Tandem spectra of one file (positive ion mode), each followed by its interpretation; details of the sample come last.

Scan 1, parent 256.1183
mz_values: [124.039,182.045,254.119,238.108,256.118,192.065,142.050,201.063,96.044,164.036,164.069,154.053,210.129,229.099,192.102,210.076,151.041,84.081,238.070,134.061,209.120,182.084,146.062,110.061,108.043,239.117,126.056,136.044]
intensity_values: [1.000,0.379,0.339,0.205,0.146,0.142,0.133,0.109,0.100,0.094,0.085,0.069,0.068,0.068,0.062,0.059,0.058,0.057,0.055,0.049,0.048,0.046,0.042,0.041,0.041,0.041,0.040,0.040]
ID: Best ion formula, uncertain: C12H18NO5+. Retention 122 s.
Peaks:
- 84.081 = C5H10N+
- 96.044 = C5H6NO+
- 124.039 = C6H6NO2+
- 126.056 = C6H8NO2+
- 134.061 = C8H8NO+
- 142.050 = C6H8NO3+
- 182.045 = C8H8NO4+ loss of C4H10O
- 192.065 = C10H10NO3+ loss of C2H8O2
- 192.102 = C11H14NO2+ loss of CH2O2 + H2O
- 201.063 = C8H11NO5+•
- 210.076 = C10H12NO4+ loss of C2H6O
- 238.108 = C12H16NO4+ loss of H2O
- 256.118 = precursor

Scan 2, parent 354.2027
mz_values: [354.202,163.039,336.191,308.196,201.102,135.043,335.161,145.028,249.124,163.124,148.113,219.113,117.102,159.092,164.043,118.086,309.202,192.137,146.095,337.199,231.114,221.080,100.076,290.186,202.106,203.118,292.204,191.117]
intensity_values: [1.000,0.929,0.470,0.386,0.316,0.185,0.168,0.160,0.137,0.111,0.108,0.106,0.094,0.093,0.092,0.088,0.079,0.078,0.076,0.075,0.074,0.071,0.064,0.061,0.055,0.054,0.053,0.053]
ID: Likely formula C17H27N3O5 ([M+H]+, ion C17H28N3O5+). A better scan would help confirm this. Retention 127 s.
Peaks:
- 100.076 = C5H10NO+
- 117.102 = C5H13N2O+
- 118.086 = C5H12NO2+
- 135.043 = C6H5N3O+•
- 145.028 = C9H5O2+
- 148.113 = C10H14N+
- 159.092 = C10H11N2+
- 163.039 = C9H7O3+
- 163.124 = C10H15N2+
- 191.117 = C11H15N2O+
- 203.118 = C12H15N2O+
- 219.113 = C12H15N2O2+
- 249.124 = C13H17N2O3+
- 290.186 = C16H24N3O2+ loss of CH2O2 + H2O
- 308.196 = C16H26N3O3+ loss of CH2O2
- 336.191 = C17H26N3O4+ loss of H2O
- 354.202 = precursor

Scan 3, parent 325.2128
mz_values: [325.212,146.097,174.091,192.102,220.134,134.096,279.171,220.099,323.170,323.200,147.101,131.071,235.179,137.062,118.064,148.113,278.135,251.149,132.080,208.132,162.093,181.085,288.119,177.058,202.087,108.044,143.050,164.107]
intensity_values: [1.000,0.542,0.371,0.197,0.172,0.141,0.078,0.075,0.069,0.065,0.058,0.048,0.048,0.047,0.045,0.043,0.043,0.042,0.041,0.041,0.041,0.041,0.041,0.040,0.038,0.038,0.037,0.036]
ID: Best ion formula, uncertain: C17H29N2O4+. Retention 130 s.
Peaks:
- 108.044 = C6H6NO+
- 131.071 = C6H11O3+
- 132.080 = C9H10N+
- 134.096 = C9H12N+
- 146.097 = C10H12N+
- 148.113 = C10H14N+
- 164.107 = C10H14NO+
- 174.091 = C11H12NO+
- 181.085 = C10H13O3+
- 192.102 = C11H14NO2+
- 208.132 = C12H18NO2+
- 220.134 = C13H18NO2+
- 279.171 = C15H23N2O3+ loss of C2H6O
- 325.212 = precursor

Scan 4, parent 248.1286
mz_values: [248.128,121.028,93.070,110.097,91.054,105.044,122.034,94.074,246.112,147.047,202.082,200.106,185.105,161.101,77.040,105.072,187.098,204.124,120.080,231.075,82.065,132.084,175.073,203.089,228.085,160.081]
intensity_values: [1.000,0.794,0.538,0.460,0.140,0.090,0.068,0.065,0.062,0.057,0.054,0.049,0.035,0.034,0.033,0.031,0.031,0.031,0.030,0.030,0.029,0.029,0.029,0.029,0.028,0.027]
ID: Best ion formula, uncertain: C14H18NO3+. This ion alone may not settle the call. Retention 131 s.
Peaks:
- 77.040 = C6H5+
- 91.054 = C7H7+
- 93.070 = C7H9+
- 110.097 = C7H12N+
- 121.028 = C7H5O2+
- 248.128 = precursor

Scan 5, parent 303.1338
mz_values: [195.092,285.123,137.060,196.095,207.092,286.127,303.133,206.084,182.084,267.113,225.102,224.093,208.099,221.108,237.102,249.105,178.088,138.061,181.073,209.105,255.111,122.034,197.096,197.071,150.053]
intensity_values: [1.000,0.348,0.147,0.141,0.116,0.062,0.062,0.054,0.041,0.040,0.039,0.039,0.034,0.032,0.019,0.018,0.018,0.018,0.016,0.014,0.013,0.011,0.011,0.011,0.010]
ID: Tentatively Aspergillspin B, OCC(O)C(O)CC(O)c1nccc2c1[nH]c1ccccc12 (C16H18N2O4, [M+H]+). Retention 135 s.
Chance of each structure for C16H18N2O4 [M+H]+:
- Aspergillspin B, OCC(O)C(O)CC(O)c1nccc2c1[nH]c1ccccc12, p=0.63
- not listed, p=0.37
Peaks:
- 137.060 = C8H9O2+
- 195.092 = C13H11N2+
- 207.092 = C14H11N2+ loss of C2H8O4
- 285.123 = C16H17N2O3+ loss of H2O
- 303.133 = precursor

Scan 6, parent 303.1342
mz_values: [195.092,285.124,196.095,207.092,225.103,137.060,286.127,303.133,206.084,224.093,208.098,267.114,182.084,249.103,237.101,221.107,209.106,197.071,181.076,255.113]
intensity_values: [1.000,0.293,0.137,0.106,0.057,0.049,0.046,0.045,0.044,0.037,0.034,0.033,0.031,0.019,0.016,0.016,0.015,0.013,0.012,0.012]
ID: Tentatively Aspergillspin B, OCC(O)C(O)CC(O)c1nccc2c1[nH]c1ccccc12 (C16H18N2O4, [M+H]+). Retention 137 s.
Chance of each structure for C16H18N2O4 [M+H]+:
- Aspergillspin B, OCC(O)C(O)CC(O)c1nccc2c1[nH]c1ccccc12, p=0.63
- not listed, p=0.37
Peaks:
- 137.060 = C8H9O2+
- 195.092 = C13H11N2+
- 207.092 = C14H11N2+ loss of C2H8O4
- 225.103 = C14H13N2O+ loss of C2H6O3
- 285.124 = C16H17N2O3+ loss of H2O
- 303.133 = precursor

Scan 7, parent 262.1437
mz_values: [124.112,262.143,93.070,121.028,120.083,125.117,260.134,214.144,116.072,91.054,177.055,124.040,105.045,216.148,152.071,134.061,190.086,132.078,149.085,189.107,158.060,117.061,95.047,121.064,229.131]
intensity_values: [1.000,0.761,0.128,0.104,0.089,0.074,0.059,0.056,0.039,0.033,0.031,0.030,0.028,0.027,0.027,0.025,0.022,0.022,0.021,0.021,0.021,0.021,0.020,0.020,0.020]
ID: Tentatively Cochlearine, CN1C2CCC1CC(OC(=O)c1cccc(O)c1)C2 or a related isomer (C15H19NO3, [M+H]+). Retention 139 s.
Chance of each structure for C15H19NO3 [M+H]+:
- Cochlearine, CN1C2CCC1CC(OC(=O)c1cccc(O)c1)C2, p=0.38
- O-(4-Hydroxybenzoyl)tropine, CN1C2CCC1CC(OC(=O)c1ccc(O)cc1)C2, p=0.30
- not listed, p=0.32
Peaks:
- 93.070 = C7H9+
- 121.028 = C7H5O2+
- 124.112 = C8H14N+
- 262.143 = precursor

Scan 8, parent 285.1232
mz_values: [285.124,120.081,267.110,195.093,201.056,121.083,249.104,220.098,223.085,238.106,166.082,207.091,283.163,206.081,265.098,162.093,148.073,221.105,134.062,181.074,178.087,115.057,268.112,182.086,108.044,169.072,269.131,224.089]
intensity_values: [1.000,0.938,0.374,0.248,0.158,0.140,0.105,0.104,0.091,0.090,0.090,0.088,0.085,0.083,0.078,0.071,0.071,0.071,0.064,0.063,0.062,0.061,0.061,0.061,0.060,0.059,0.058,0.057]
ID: Likely formula C16H16N2O3 ([M+H]+, ion C16H17N2O3+). Retention 142 s.
Chance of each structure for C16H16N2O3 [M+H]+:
- 3-phenyl-2-(phenylcarbamoylamino)propanoic acid, O=C(Nc1ccccc1)NC(Cc1ccccc1)C(=O)O, p=0.14
- not listed, p=0.86
Peaks:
- 108.044 = C6H6NO+
- 120.081 = C8H10N+
- 178.087 = C10H12NO2+
- 195.093 = C13H11N2+ loss of C3H6O3
- 206.081 = C11H12NO3+ loss of C5H5N
- 207.091 = C14H11N2+ loss of C2H6O3

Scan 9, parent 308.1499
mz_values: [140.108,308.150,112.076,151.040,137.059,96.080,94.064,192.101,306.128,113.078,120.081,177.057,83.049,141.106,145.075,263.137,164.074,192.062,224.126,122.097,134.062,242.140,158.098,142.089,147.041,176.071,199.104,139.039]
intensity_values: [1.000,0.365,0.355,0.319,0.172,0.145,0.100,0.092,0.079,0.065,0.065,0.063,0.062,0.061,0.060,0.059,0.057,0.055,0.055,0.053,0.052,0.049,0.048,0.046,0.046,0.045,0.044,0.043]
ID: Likely formula C16H21NO5 ([M+H]+, ion C16H22NO5+). Retention 144 s.
Peaks:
- 83.049 = C5H7O+
- 94.064 = C6H8N+
- 96.080 = C6H10N+
- 112.076 = C6H10NO+
- 120.081 = C8H10N+
- 122.097 = C8H12N+
- 137.059 = C8H9O2+
- 139.039 = C7H7O3+
- 140.108 = C8H14NO+
- 151.040 = C8H7O3+
- 176.071 = C10H10NO2+
- 308.150 = precursor

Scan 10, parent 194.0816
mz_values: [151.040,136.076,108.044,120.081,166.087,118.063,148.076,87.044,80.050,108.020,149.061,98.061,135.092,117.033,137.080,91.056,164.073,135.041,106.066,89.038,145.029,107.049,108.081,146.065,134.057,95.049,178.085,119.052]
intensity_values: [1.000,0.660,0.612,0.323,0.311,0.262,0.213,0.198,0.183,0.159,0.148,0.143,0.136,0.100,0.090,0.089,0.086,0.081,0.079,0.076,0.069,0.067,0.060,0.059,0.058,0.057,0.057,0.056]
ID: Composition C10H12NO3+; not identified further. This ion alone may not settle the call. Retention 145 s.
Peaks:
- 80.050 = C5H6N+
- 87.044 = C4H7O2+
- 89.038 = C7H5+
- 95.049 = C6H7O+ loss of C4H5NO2
- 106.066 = C7H8N+ loss of C3H4O3
- 107.049 = C7H7O+ loss of C3H5NO2
- 108.020 = C6H4O2+•
- 108.044 = C6H6NO+ loss of C4H6O2
- 108.081 = C7H10N+ loss of C3H2O3
- 117.033 = C8H5O+ loss of C2H7NO2
- 120.081 = C8H10N+ loss of C2H2O3
- 136.076 = C8H10NO+ loss of C2H2O2
- 145.029 = C9H5O2+ loss of CH7NO
- 148.076 = C9H10NO+ loss of CH2O2
- 149.061 = C9H9O2+ loss of CH3NO
- 166.087 = C9H12NO2+ loss of CO

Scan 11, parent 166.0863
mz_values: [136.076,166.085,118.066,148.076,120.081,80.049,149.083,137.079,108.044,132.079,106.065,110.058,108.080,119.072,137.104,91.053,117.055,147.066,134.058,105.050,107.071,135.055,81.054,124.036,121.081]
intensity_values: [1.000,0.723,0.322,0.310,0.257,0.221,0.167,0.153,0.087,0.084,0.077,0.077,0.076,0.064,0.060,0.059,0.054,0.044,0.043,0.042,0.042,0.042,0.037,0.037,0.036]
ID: Likely formula C9H11NO2 ([M+H]+, ion C9H12NO2+). Retention 147 s.
Peaks:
- 80.049 = C5H6N+ loss of C4H6O2
- 106.065 = C7H8N+ loss of C2H4O2
- 108.044 = C6H6NO+ loss of C3H6O
- 108.080 = C7H10N+ loss of C2H2O2
- 118.066 = C8H8N+ loss of CH4O2
- 120.081 = C8H10N+ loss of CH2O2
- 136.076 = C8H10NO+ loss of CH2O
- 148.076 = C9H10NO+ loss of H2O
- 149.083 = C9H11NO+•
- 166.085 = precursor

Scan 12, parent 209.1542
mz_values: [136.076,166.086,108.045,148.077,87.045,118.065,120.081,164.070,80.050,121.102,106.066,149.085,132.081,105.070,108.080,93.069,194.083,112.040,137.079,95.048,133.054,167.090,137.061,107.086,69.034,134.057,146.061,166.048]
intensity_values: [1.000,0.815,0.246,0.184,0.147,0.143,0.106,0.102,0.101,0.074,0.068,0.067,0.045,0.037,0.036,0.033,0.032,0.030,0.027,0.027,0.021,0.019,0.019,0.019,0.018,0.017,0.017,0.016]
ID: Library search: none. No formula scored well. Low-mass fragments fit 136.076 C8H10NO+, 121.102 C9H13+. Possible markers: 136.076 (tyrosine immonium). Retention 150 s.

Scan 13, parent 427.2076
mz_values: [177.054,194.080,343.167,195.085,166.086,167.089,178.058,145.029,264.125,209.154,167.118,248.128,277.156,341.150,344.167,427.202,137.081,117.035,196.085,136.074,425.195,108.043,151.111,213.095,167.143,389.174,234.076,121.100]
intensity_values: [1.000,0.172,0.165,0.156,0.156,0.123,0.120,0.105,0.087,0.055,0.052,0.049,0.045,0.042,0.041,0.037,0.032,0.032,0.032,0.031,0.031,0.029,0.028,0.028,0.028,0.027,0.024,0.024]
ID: Best ion formula, uncertain: C20H31N2O8+. A better scan would help confirm this. Retention 150 s.
Chance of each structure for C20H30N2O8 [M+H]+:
- COc1cc(C=CC(=O)NCCCCNCC(=O)C(O)C(O)C(O)CO)ccc1O (in silico), p=0.13
- not listed, p=0.87
Peaks:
- 145.029 = C9H5O2+
- 166.086 = C9H12NO2+
- 167.118 = C9H15N2O+
- 177.054 = C10H9O3+
- 194.080 = C10H12NO3+
- 209.154 = C13H21O2+
- 248.128 = C14H18NO3+
- 341.150 = C19H21N2O4+ loss of CH10O4

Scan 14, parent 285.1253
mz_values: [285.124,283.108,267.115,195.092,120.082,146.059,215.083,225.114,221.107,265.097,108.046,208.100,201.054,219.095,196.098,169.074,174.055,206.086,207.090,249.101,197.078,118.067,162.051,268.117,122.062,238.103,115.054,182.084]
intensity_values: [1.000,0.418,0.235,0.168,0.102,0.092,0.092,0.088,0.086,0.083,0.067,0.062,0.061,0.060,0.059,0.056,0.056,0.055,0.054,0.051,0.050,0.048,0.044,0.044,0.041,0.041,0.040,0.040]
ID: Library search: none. No formula scored well. Neutral losses: H2O to 267.115. Low-mass fragments fit 115.054 C9H7+. Retention 151 s.

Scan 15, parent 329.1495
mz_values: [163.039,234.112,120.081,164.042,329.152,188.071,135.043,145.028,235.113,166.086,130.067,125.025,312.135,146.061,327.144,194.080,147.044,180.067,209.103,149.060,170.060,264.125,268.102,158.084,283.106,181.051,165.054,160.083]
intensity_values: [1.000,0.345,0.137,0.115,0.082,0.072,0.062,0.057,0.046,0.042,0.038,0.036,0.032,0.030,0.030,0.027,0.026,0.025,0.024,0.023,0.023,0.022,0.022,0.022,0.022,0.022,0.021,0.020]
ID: Likely formula C18H20N2O4 ([M+H]+, ion C18H21N2O4+). Retention 154 s.
Chance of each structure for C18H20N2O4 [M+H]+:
- O=Cc1ccn(CCCCNC(=O)C=Cc2ccc(O)c(O)c2)c1, p=0.39
- not listed, p=0.61
Peaks:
- 120.081 = C8H10N+
- 145.028 = C9H5O2+
- 163.039 = C9H7O3+
- 166.086 = C9H12NO2+
- 188.071 = C11H10NO2+
- 234.112 = C13H16NO3+ loss of C5H5NO
- 329.152 = precursor

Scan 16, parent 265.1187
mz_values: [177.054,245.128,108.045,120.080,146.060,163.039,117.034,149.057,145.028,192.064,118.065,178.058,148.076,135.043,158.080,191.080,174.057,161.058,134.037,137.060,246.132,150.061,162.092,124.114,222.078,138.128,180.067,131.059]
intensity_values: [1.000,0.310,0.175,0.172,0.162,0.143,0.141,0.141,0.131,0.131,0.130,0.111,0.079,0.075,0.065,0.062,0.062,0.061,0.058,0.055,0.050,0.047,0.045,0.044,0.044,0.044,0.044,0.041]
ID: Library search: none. No formula scored well. Low-mass fragments fit 118.065 C8H8N+, 108.045 C6H6NO+. Retention 154 s.

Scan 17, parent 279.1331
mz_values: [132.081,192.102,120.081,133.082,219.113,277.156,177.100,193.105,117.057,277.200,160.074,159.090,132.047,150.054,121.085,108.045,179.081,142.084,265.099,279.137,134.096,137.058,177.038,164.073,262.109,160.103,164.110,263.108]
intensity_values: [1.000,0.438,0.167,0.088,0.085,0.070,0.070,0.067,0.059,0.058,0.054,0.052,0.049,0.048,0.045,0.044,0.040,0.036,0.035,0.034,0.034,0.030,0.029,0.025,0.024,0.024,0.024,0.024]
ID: Tentatively COCC(=O)N(c1c(C)cccc1C)N1CCOC1=O (C14H18N2O4, [M+H]+). Retention 157 s.
Chance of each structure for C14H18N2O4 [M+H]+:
- COCC(=O)N(c1c(C)cccc1C)N1CCOC1=O, p=0.53
- not listed, p=0.47
Peaks:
- 108.045 = C6H6NO+
- 120.081 = C8H10N+
- 132.081 = C9H10N+
- 150.054 = C8H8NO2+
- 192.102 = C11H14NO2+ loss of C3H5NO2
- 219.113 = C12H15N2O2+ loss of C2H4O2
- 279.137 = precursor

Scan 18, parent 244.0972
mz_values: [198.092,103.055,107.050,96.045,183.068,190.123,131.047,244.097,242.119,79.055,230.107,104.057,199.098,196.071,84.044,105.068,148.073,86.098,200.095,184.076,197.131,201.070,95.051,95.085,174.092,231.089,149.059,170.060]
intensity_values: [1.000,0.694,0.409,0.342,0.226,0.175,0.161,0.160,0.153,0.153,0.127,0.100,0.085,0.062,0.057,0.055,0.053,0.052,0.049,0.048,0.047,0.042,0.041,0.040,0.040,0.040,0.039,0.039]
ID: Composition C14H14NO3+; not identified further. A better scan would help confirm this. Retention 159 s.
Chance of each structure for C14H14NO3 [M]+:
- 2-(3-hydroxypyridin-1-ium-1-yl)-3-phenylpropanoate, O=C(O)C(Cc1ccccc1)[n+]1cccc(O)c1, p=0.30
- not listed, p=0.70
Peaks:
- 79.055 = C6H7+
- 84.044 = C4H6NO+
- 96.045 = C5H6NO+
- 103.055 = C8H7+
- 107.050 = C7H7O+
- 183.068 = C12H9NO+•
- 184.076 = C12H10NO+ loss of C2H4O2
- 198.092 = C13H12NO+ loss of CH2O2
- 244.097 = precursor

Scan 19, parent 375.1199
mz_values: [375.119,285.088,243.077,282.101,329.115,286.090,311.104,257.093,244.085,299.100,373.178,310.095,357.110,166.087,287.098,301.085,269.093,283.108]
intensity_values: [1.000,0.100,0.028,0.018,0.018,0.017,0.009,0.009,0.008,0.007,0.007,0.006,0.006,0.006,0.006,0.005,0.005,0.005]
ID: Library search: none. No formula scored well. Neutral losses: CH2O2 to 329.115, C5H8O4 to 243.077. Retention 162 s.

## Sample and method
Source given for the study: food metagenome
MS platform: maXis
Sample: material: paprika_ground; extract: ethanol-water (19:1); setting: solid material, frozen; method: C18 reverse phase UHPLC, ESI positive, Bruker maXis impact HD; food category: food_source_plant
Dataset: GFOP - Food - Beverage - Data set 1
MassIVE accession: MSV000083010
